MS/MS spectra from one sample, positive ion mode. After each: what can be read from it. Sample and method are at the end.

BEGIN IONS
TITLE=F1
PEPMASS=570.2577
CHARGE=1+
179.0703 4
181.0495 9 C9H9O4+
189.0910 10 C12H13O2+
201.0911 3
219.1018 100 C13H15O3+
220.1051 13
END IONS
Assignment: Tentatively 5'-Methoxyisolariciresinol 3alpha-O-beta-glucopyranoside, COc1cc2c(cc1O)C(c1cc(OC)c(O)c(OC)c1)C(COC1OC(CO)C(O)C(O)C1O)C(CO)C2 or a related isomer (C27H36O12, [M+NH4]+). Class: Lignan glycosides. Estimated probability 0.53. RT 2.0 min.
Structure candidates for C27H36O12 [M+NH4]+, most likely first: 18% 5'-Methoxyisolariciresinol 3alpha-O-beta-glucopyranoside, COc1cc2c(cc1O)C(c1cc(OC)c(O)c(OC)c1)C(COC1OC(CO)C(O)C(O)C1O)C(CO)C2 | 13% Lyoniside, COc1cc(C2c3c(cc(OC)c(O)c3OC)CC(CO)C2COC2OCC(O)C(O)C2O)cc(OC)c1O | 69% none of these

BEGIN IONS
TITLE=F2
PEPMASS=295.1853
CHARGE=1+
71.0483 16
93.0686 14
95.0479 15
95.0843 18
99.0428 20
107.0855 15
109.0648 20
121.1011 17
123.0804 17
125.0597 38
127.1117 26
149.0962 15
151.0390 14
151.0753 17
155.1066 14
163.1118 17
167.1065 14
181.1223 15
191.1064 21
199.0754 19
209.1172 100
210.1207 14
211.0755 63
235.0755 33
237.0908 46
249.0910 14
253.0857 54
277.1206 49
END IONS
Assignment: Best ion formula, uncertain: C12H27N2O6+. This ion alone may not settle the call. RT 2.0 min.

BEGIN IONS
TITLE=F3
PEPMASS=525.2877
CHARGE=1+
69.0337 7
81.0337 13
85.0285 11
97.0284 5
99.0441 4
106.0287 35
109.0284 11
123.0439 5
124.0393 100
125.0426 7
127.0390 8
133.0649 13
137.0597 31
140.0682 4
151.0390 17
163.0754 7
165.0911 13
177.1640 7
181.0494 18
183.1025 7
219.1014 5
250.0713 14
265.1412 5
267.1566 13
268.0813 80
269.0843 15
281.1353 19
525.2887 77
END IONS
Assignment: Best ion formula, uncertain: C24H45O12+. This scan alone may not settle the call. RT 2.0 min.

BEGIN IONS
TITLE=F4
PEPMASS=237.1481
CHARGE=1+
81.0700 10 C6H9+
87.0441 54 C4H7O2+
93.0699 10 C7H9+
95.0492 17 C6H7O+
95.0855 11 C7H11+
99.0441 20 C5H7O2+
107.0855 12 C8H11+
109.0648 25 C7H9O+
109.1012 10 C8H13+
127.0754 12 C7H11O2+
131.0855 15 C10H11+
133.1011 23 C10H13+
135.0803 9
137.0961 13 C9H13O+
145.1012 9 C11H13+ (loss of C3H8O3)
149.0960 11 C10H13O+ (loss of C4H8O2)
150.1277 95
151.1119 15 C10H15O+ (loss of C4H6O2)
151.1310 13
159.0804 10 C11H11O+ (loss of C3H10O2)
166.0863 13
173.1325 15 C13H17+ (loss of CH2O2 + H2O)
177.0910 14 C11H13O2+ (loss of C3H8O)
191.1067 9 C12H15O2+ (loss of C2H6O)
191.1430 33 C13H19O+ (loss of CH2O2)
219.1017 42
219.1362 13
237.1477 100 C14H21O3+ precursor
END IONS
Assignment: Ion C14H21O3+, likely [M+H]+ of C14H20O3; structure open. Estimated probability 0.78. RT 2.0 min.

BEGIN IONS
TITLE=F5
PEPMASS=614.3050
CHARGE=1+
85.0284 8 C4H5O2+
107.0491 8 C7H7O+
121.0647 11 C8H9O+
137.0597 5 C8H9O2+
151.0389 5 C8H7O3+
167.0703 86 C9H11O3+
168.0736 7
181.0495 100 C9H9O4+
187.0752 6 C12H11O2+
193.1223 5 C12H17O2+
199.1116 5 C14H15O+
211.1330 6 C12H19O3+
217.1223 23 C14H17O2+
221.0805 7 C12H13O4+
233.0807 33 C13H13O4+
234.0842 5
235.0963 16 C13H15O4+
235.1329 28 C14H19O3+
251.0911 10 C13H15O5+
253.1432 34 C14H21O4+
254.1466 5
263.0912 8 C14H15O5+
271.1536 6 C14H23O5+
289.1640 9 C14H25O6+
387.1438 5
399.1435 5
417.1542 32
418.1580 8
END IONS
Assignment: Tentatively CC(CC=CCC(C)C(CC(=O)O)OC1OC(COC2OC(C)C(O)C(O)C2O)C(O)C(O)C1O)C(O)CC(=O)O or a related isomer (C26H44O15, [M+NH4]+). Estimated probability 0.51. RT 2.0 min.
Structure candidates for C26H44O15 [M+NH4]+, most likely first: 12% CC(CC=CCC(C)C(CC(=O)O)OC1OC(COC2OC(C)C(O)C(O)C2O)C(O)C(O)C1O)C(O)CC(=O)O | 88% none of these

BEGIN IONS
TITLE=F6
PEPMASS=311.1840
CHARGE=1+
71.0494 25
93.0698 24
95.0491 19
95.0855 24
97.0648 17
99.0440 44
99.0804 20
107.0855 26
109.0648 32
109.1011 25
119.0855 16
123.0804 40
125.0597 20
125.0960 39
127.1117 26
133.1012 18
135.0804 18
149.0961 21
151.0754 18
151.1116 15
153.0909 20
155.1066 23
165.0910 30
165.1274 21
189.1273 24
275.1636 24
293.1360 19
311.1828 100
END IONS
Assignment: Losses from the precursor: 2 H2O to 275.1636, C6H10O4 to 165.1274. Candidate ion formulas, none certain: C17H27O5+, score 0.85. If C17H27O5+: assigned ions: 275.1636 C17H23O3+, 189.1273 C13H17O+, 165.1274 C11H17O+, 165.0910 C10H13O2+, 155.1066 C9H15O2+, 153.0909 C9H13O2+, 151.1116 C10H15O+, 151.0754 C9H11O2+, 149.0961 C10H13O+, 133.1012 C10H13+, 127.1117 C8H15O+, 125.0597 C7H9O2+, 119.0855 C9H11+, 109.1011 C8H13+, 109.0648 C7H9O+, 107.0855 C8H11+, 99.0804 C6H11O+, 99.0440 C5H7O2+, 97.0648 C6H9O+, 95.0855 C7H11+, 95.0491 C6H7O+, 93.0698 C7H9+, 71.0494 C4H7O+. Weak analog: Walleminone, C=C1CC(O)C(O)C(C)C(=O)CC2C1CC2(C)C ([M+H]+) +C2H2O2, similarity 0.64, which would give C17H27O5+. RT 2.0 min.

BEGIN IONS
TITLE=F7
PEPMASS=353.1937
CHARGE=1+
71.0493 1 C4H7O+
81.0701 1 C6H9+
83.0492 1 C5H7O+
85.0648 2 C5H9O+
93.0699 2 C7H9+
95.0491 2 C6H7O+
95.0857 2 C7H11+
97.0647 1 C6H9O+
99.0440 3 C5H7O2+
101.0596 1 C5H9O2+
107.0855 2 C8H11+
109.0649 2 C7H9O+
111.0803 1 C7H11O+
121.0650 1 C8H9O+
123.0803 2
125.0597 1 C7H9O2+
125.0960 2
133.1011 1 C10H13+
135.0805 2
139.0753 1 C8H11O2+
139.1120 2 C9H15O+
149.0961 1 C10H13O+
151.0758 1 C9H11O2+
165.0911 1 C10H13O2+
181.0493 1 C9H9O4+
335.1462 2
335.1839 4 C17H28NaO5+ (loss of H2O)
353.1938 100 C17H30NaO6+ precursor
END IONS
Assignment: Best ion formula, uncertain: C17H30NaO6+. This scan alone may not settle the call. Estimated probability 0.59. RT 2.0 min.

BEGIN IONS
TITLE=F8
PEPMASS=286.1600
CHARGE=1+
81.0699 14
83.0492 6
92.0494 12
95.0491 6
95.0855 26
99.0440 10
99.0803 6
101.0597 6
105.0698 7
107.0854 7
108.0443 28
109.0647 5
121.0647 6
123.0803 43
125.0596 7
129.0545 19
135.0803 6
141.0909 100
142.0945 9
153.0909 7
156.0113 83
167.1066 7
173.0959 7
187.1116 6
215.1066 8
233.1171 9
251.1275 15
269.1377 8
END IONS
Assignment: Fragments with one fitting formula: 107.0854 C8H11+, 105.0698 C8H9+, 95.0855 C7H11+, 92.0494 C6H6N+, 81.0699 C6H9+. RT 2.1 min.

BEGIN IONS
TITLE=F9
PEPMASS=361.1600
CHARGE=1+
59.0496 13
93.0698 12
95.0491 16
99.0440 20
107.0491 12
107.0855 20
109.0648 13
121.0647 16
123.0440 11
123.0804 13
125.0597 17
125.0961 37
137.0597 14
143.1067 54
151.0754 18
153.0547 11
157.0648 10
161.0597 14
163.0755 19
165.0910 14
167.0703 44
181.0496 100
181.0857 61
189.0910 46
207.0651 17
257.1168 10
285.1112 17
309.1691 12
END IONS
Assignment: Possibly a dimer of the ion at 181.0857. Fragments with one fitting formula: 107.0855 C8H11+, 93.0698 C7H9+, 59.0496 C3H7O+. Candidate ion formulas, none certain: C15H25N2O8+, score 0.29. RT 2.1 min.

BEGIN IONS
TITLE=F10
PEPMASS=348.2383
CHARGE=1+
71.0494 7 C4H7O+
95.0855 7 C7H11+
99.0440 7 C5H7O2+
121.0648 6 C8H9O+
121.1011 7
123.0804 6
125.0597 16 C7H9O2+
127.1117 13 C8H15O+
137.0598 6 C8H9O2+
149.0598 7 C9H9O2+
151.0390 24 C8H7O3+
155.1066 9 C9H15O2+
163.1118 9 C11H15O+
167.0703 12 C9H11O3+
175.0754 13 C11H11O2+
177.0546 5 C10H9O3+
179.0702 6 C10H11O3+
181.0858 12 C10H13O3+
181.1220 8 C11H17O2+
191.1064 10 C12H15O2+
197.1171 7
207.0652 23
209.1172 100
210.1206 14
277.1791 13 C17H25O3+ (loss of H9NO3)
295.1894 29 C17H27O4+ (loss of 2 H2O + NH3)
296.1928 6
313.1998 17 C17H29O5+ (loss of H2O + NH3)
END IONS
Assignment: Ion C17H34NO6+, likely [M+NH4]+ of C17H30O6; structure open. Estimated probability 0.82. RT 2.1 min.

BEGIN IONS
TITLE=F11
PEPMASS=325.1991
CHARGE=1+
71.0494 8 C4H7O+
85.0648 6 C5H9O+
93.0699 9 C7H9+
95.0491 12 C6H7O+
95.0854 7 C7H11+
97.0647 6 C6H9O+
99.0440 19 C5H7O2+
101.0597 6 C5H9O2+
107.0855 9 C8H11+
109.0648 13 C7H9O+
111.0804 6 C7H11O+
119.0855 7 C9H11+
121.0647 6 C8H9O+
123.0422 6
123.0803 12
125.0596 8 C7H9O2+
125.0961 9
127.0752 7 C7H11O2+
135.0803 7
137.0960 8 C9H13O+
141.0911 6 C8H13O2+
149.0960 8 C10H13O+
161.0961 7 C11H13O+
165.0910 8 C10H13O2+
179.1066 6 C11H15O2+
181.0495 38 C9H9O4+
307.1517 7
325.1985 100 C18H29O5+ precursor
END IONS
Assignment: Ion C18H29O5+, likely [M+H]+ of C18H28O5; structure open. This scan alone may not settle the call. Estimated probability 0.76. RT 2.1 min.

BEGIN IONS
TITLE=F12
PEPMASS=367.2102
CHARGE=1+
59.0496 2 C3H7O+
83.0493 1 C5H7O+
87.0442 2 C4H7O2+
93.0699 2 C7H9+
95.0490 2 C6H7O+
97.0648 1 C6H9O+
99.0441 4 C5H7O2+
107.0855 1 C8H11+
109.0648 2 C7H9O+
123.0805 2
125.0597 1 C7H9O2+
127.0754 1 C7H11O2+
135.0804 1
149.0963 1 C10H13O+
153.0913 1 C9H13O2+
165.0909 2 C10H13O2+
183.1017 1 C10H15O3+
211.0941 2
218.1288 2 C14H18O2+•
235.0939 5
236.1393 6 C14H20O3+•
251.0887 5
307.1509 2
309.1300 2
309.1668 3
349.1619 2
349.1999 5 C20H29O5+ (loss of H2O)
367.2100 100 C20H31O6+ precursor
END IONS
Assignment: Ion C20H31O6+, likely [M+H]+ of C20H30O6; structure open. This scan alone may not settle the call. Estimated probability 0.75. RT 2.1 min.

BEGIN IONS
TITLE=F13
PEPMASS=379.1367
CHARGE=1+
59.0496 17 C3H7O+
71.0494 10 C4H7O+
81.0700 9 C6H9+
93.0697 9 C7H9+
95.0491 15 C6H7O+
95.0855 10 C7H11+
99.0440 15 C5H7O2+
107.0856 9 C8H11+
109.0648 15 C7H9O+
111.0806 8 C7H11O+
121.0648 8 C8H9O+
123.0802 11
125.0960 9
135.0803 9
137.0597 16 C8H9O2+
141.0910 8 C8H13O2+
151.0757 9 C9H11O2+
163.0752 19 C10H11O2+
167.0703 40 C9H11O3+
179.0701 24 C10H11O3+
181.0495 89 C9H9O4+
181.0850 13 C10H13O3+
189.0911 9 C12H13O2+
193.0856 15 C11H13O3+
207.0652 100 C11H11O4+
208.0684 12
301.1060 9 C17H17O5+ (loss of C2H6O3)
333.1324 11 C18H21O6+ (loss of CH2O2)
END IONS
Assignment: Best ion formula, uncertain: C19H23O8+. Estimated probability 0.69. RT 2.1 min.

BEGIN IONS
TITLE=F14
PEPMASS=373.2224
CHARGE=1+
81.0700 10 C6H9+
83.0493 10 C5H7O+
85.0285 12 C4H5O2+
95.0492 9 C6H7O+
95.0855 22 C7H11+
99.0440 19 C5H7O2+
107.0855 17 C8H11+
109.0648 13 C7H9O+
109.1012 75 C8H13+
111.0804 9 C7H11O+
119.0855 39 C9H11+
121.1011 14
123.0804 15
133.1012 30 C10H13+
134.1045 10
135.1168 100 C10H15+
136.1202 10
137.0597 23 C8H9O2+
137.0961 21 C9H13O+
151.1481 9 C11H19+
165.0547 12 C9H9O3+
175.1482 50 C13H19+
193.1587 60 C13H21O+
194.1621 10
209.1534 8 C13H21O2+
210.1572 18
211.1694 48 C13H23O2+
321.1700 9 C18H25O5+ (loss of CH8O2)
END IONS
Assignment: Ion C19H33O7+, likely [M+H]+ of C19H32O7; structure open. Class: Fatty Acyls. Estimated probability 0.95. RT 2.1 min.
Structure candidates for C19H32O7 [M+H]+, most likely first: 12% CC1=CC(=O)CC(C)(C)C1CCC(C)OC1OC(CO)C(O)C(O)C1O | 88% none of these

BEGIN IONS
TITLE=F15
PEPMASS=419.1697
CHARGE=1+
95.0492 6 C6H7O+
99.0441 10 C5H7O2+
107.0491 13 C7H7O+
145.0648 9 C10H9O+
159.0805 10 C11H11O+
167.0703 69 C9H11O3+
168.0737 7
173.0597 34 C11H9O2+
181.0496 7 C9H9O4+
187.0754 10 C12H11O2+
190.0623 7
205.0859 47 C12H13O3+
206.0892 6
217.0861 40 C13H13O3+
218.0904 8
219.1016 10 C13H15O3+
235.0961 8 C13H15O4+
247.0964 15 C14H15O4+
315.0855 44 C17H15O6+
316.0900 9
323.1266 6 C20H19O4+ (loss of C2H8O4)
330.1095 100 C18H18O6+•
331.1135 22
343.1173 7 C19H19O6+ (loss of C3H8O2)
351.1227 10 C21H19O5+ (loss of CH8O3)
369.1330 6 C21H21O6+ (loss of CH6O2)
383.1493 14 C22H23O6+ (loss of 2 H2O)
401.1588 8 C22H25O7+ (loss of H2O)
END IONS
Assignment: [M+H]+ of C22H26O8; best candidate, uncertain: syringaresinol, COc1cc(C2OCC3C(c4cc(OC)c(O)c(OC)c4)OCC23)cc(OC)c1O. Estimated probability 0.65. RT 2.2 min.
Structure candidates for C22H26O8 [M+H]+, most likely first: 65% syringaresinol, COc1cc(C2OCC3C(c4cc(OC)c(O)c(OC)c4)OCC23)cc(OC)c1O | 35% none of these

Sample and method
Source: Homo sapiens
Acquired on: Q Exactive
Study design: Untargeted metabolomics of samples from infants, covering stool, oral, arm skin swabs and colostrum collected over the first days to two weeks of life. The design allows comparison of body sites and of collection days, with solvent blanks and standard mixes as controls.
Run details: method: C18 reverse phase, positive ESI, Q Exactive; extract: ethanol-water (9:1); material: oral cavity swab; time: day 6
Tags: SEED, untargeted metabolomics, fecal
MassIVE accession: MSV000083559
